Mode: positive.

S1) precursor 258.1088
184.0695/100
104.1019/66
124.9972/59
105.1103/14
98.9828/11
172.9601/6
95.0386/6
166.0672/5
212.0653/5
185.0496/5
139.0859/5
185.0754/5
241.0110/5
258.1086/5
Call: The ion is C8H21NO6P+. This scan alone may not settle the call. Much of the strong signal is not assigned to this ion. Retention 17 s.

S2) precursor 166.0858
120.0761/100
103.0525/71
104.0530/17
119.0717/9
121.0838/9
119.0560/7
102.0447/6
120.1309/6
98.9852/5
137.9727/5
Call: Best ion formula, uncertain: C9H12NO2+. This scan alone may not settle the call. Much of the strong signal is not assigned to this ion. Retention 27 s.

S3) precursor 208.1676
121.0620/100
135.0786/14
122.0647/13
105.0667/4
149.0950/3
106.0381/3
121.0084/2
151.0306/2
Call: The ion is C13H22NO+. This scan alone may not settle the call. Much of the strong signal is not assigned to this ion. Retention 209 s.

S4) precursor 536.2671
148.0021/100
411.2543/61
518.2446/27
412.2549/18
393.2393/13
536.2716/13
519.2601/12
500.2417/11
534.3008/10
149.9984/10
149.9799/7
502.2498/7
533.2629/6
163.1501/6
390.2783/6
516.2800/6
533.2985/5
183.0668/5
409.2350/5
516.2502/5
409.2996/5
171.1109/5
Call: Best ion formula, uncertain: C26H43NNaO7S+. Retention 242 s.
Peak formulas, by exact mass: 149.9799 C4HNNaO4+; 149.9984 C5H5NNaOS+; 183.0668 C6H15O4S+

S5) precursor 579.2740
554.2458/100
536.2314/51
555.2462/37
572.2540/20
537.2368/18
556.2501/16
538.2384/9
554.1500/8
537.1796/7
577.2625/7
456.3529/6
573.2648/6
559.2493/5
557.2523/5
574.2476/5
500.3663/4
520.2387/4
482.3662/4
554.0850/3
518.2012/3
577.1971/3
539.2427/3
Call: Best ion formula, uncertain: C29H48KO7S+. Another ion of the same compound would help confirm this. Much of the strong signal is not assigned to this ion. Retention 267 s.

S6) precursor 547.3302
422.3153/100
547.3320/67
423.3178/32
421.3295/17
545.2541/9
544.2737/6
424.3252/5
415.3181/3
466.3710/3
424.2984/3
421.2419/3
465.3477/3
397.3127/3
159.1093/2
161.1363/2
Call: Best ion formula, uncertain: C28H51O8S+. This scan alone may not settle the call. Retention 273 s.

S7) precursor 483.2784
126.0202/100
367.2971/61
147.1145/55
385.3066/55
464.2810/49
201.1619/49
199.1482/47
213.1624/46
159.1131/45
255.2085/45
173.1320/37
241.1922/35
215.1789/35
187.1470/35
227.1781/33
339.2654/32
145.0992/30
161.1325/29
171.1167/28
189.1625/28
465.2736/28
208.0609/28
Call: C26H43O6S+; most likely C26H46O8S as [M+H-2H2O]+. No structure assigned. Class: Steroids and steroid derivatives. This scan alone may not settle the call. Retention 274 s.
Peak formulas, by exact mass: 161.1325 C12H17+; 171.1167 C13H15+; 173.1320 C13H17+; 187.1470 C14H19+; 189.1625 C14H21+; 199.1482 C15H19+; 201.1619 C15H21+; 213.1624 C16H21+; 215.1789 C16H23+; 227.1781 C17H23+; 255.2085 C19H27+; 339.2654 C24H35O+ loss of C2H8O5S; 385.3066 C26H41O2+ loss of H2O4S

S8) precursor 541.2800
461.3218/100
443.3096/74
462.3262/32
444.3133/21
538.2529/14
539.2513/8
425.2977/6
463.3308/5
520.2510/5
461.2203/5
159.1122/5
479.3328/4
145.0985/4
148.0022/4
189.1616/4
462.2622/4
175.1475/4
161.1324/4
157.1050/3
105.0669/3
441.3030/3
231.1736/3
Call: Likely CC(CCC(CCO)OS(=O)(=O)O)C1CCC2C3C(O)CC4CC(O)CCC4(C)C3CC(O)C12C or a close isomer (C26H46O8S, [M+Na]+). Class: Steroids and steroid derivatives. Retention 275 s.
Peak formulas, by exact mass: 443.3096 C26H44NaO4+ loss of H2O4S; 461.3218 C26H46NaO5+ loss of SO3

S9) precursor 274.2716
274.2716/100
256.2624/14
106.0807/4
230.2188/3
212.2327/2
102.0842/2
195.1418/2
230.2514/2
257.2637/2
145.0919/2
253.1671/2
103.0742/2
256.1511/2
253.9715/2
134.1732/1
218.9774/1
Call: The ion is C16H36NO2+. This scan alone may not settle the call. Retention 285 s.

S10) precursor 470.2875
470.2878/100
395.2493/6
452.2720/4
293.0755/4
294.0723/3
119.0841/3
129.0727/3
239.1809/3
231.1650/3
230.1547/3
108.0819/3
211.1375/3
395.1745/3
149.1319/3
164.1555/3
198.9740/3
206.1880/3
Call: Best ion formula, uncertain: C26H41NNaO5+. This scan alone may not settle the call. Retention 289 s.

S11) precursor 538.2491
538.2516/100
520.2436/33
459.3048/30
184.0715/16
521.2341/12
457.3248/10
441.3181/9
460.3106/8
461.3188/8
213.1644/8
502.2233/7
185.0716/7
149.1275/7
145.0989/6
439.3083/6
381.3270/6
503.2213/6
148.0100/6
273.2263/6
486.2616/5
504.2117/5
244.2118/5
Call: Small ions: 149.1275 C6H17N2O2+. Retention 293 s.

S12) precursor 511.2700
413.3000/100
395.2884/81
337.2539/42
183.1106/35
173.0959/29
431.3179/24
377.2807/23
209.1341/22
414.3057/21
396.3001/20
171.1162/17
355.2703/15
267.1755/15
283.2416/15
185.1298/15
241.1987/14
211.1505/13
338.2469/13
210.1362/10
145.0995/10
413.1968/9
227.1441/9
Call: The ion is C27H43O7S+. Much of the strong signal is not assigned to this ion. Retention 295 s.

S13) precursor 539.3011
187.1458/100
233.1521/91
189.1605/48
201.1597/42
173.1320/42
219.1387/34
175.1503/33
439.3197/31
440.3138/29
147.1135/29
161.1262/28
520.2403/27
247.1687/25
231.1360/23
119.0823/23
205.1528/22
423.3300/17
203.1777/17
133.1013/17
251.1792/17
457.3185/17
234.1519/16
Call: C27H48NaO7S+; most likely C27H48O7S as [M+Na]+. No structure assigned. This scan alone may not settle the call. Retention 297 s.
Peak formulas, by exact mass: 133.1013 C10H13+; 173.1320 C13H17+; 175.1503 C10H23S+; 219.1387 C14H19O2+; 457.3185 C25H45O7+ loss of C2H3NaS

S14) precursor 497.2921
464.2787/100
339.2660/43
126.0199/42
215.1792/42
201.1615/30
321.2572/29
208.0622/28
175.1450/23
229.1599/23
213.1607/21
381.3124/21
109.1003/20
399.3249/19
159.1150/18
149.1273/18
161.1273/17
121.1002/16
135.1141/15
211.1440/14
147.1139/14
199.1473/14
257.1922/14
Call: The ion is C27H45O6S+. This scan alone may not settle the call. Much of the strong signal is not assigned to this ion. Retention 297 s.

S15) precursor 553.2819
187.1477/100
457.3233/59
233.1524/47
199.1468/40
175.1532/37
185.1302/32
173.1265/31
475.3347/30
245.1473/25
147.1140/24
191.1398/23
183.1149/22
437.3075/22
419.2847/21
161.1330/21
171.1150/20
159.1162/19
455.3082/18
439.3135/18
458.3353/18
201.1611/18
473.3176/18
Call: Best ion formula, uncertain: C27H46NaO8S+. Another ion of the same compound would help confirm this. Retention 299 s.
Peak formulas, by exact mass: 159.1162 C12H15+; 161.1330 C12H17+; 187.1477 C14H19+; 191.1398 C11H20NaO+; 419.2847 C22H43O5S+ loss of C5H3NaO3; 455.3082 C27H44NaO4+ loss of H2O4S

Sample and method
Source given for the study: animalia
Instrument: maXis
Preparation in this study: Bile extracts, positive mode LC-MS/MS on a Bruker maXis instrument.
Method: positive mode LC-MS/MS, maXis
Material: bile
Dataset: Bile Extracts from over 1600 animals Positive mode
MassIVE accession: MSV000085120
